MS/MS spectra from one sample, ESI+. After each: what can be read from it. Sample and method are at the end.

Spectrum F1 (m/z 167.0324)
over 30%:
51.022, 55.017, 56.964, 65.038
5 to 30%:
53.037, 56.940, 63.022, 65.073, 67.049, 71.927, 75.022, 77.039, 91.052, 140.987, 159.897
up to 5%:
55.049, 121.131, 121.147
Likely formula C8H6O4 ([M+H]+, ion C8H7O4+). A better scan would help confirm this. Observed at 160 s.
Peak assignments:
77.039 = C6H5+ loss of C2H2O4
65.038 = C5H5+
63.022 = C5H3+
55.017 = C3H3O+
53.037 = C4H5+
51.022 = C4H3+

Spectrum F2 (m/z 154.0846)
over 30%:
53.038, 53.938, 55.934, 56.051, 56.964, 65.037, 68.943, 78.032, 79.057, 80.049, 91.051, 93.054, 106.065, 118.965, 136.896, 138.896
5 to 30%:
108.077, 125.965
Composition C8H12NO2+; not identified further. Some main peaks are unassigned, so the spectrum may be mixed. Observed at 175 s.

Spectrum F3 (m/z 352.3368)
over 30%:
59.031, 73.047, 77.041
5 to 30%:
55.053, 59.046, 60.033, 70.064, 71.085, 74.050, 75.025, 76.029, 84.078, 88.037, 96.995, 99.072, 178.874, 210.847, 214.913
Low-mass fragments fit 71.085 C5H11+, 70.064 C4H8N+, 55.053 C4H7+. Observed at 186 s.

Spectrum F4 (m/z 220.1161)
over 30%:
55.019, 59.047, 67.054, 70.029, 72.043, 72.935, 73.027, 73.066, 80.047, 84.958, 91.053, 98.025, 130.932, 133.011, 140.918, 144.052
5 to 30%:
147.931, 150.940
[M+H]+ of C9H17NO5; best candidate, uncertain: pantothenic acid, CC(C)(CO)C(O)C(=O)NCCC(=O)O. Observed at 195 s.

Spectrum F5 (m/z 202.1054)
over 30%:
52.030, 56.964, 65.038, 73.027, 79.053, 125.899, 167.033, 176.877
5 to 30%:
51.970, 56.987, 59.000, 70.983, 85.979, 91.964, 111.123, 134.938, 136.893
Best ion formula, uncertain: C9H16NO4+. A better scan would help confirm this. Some main peaks are unassigned, so the spectrum may be mixed. Observed at 199 s.

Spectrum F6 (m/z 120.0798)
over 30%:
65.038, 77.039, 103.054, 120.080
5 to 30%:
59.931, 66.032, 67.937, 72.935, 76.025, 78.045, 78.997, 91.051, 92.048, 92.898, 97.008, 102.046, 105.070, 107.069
Composition C8H10N+; not identified further. Observed at 204 s.

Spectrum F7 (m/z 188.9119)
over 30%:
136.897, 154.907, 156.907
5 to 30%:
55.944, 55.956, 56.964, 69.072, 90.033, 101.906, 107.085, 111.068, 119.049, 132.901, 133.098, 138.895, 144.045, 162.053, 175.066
Likely inorganic or metal-containing ion. Observed at 210 s.

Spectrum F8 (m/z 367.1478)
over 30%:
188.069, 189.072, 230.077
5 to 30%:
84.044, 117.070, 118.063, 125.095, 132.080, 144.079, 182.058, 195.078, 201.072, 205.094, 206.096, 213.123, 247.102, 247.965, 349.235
Likely formula C17H22N2O7 ([M+H]+, ion C17H23N2O7+). A better scan would help confirm this. Observed at 225 s.
Peak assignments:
230.077 = C10H14O6+•
213.123 = C10H17N2O3+
206.096 = C15H12N+
205.094 = C11H13N2O2+
195.078 = C14H11O+
188.069 = C11H10NO2+
182.058 = C12H8NO+
144.079 = C10H10N+
132.080 = C9H10N+
125.095 = C8H13O+
117.070 = C9H9+
84.044 = C4H6NO+

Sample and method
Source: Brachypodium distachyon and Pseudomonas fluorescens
MS platform: 6520 Quadrupole Time-of-Flight LC/MS
Preparation in this study: Nutrient solution centrifuged, 1.6 mL dried and redissolved in 100 uL water; 20 uL injected on C18 (Hypersil Gold AQ) column, water/acetonitrile formic acid gradient, Agilent 6520 qTOF, positive mode, m/z 100-1500.
Study design: Brachypodium distachyon was grown semihydroponically with or without Pseudomonas fluorescens SBW25 and with or without iron in the watering solution. The growth solution (exometabolome) was analysed to see how iron deprivation and the bacterium change exuded metabolites such as phytosiderophores.
Sample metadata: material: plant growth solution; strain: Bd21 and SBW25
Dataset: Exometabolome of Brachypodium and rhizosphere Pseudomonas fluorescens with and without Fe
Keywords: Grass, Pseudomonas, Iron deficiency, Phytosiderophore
